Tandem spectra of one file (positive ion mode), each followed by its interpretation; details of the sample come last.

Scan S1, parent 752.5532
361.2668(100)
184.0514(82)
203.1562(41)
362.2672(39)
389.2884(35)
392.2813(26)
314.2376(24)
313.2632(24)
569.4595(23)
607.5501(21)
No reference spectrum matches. Formula candidates: C41H80NNaO7P+ (91% of fragment height); C43H79NO7P+ (87% of fragment height). Elutes at 5.6 min.

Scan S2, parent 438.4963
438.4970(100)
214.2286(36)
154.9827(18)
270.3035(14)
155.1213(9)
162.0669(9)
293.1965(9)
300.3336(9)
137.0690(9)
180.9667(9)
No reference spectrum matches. No confident formula. Elutes at 6.5 min.

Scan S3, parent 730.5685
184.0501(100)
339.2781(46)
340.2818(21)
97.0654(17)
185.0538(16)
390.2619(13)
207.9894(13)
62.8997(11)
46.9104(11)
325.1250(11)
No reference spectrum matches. No confident formula. Fragments with one fitting formula: 97.0654 C6H9O+. Elutes at 5.3 min.

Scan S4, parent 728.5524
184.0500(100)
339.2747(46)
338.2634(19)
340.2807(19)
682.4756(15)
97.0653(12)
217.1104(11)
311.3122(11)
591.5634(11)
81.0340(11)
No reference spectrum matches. No confident formula. Fragments with one fitting formula: 97.0653 C6H9O+, 81.0340 C5H5O+. Elutes at 5.4 min.

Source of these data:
Mass spectrometer: maXis
Study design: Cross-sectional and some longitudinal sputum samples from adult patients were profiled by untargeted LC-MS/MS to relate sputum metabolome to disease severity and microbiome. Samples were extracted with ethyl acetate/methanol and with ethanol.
Sample: method: C18 reversed-phase, positive ESI, maXis qTOF; run type: blank
Data set: Cross Sectional CF Sputum Samples
Repository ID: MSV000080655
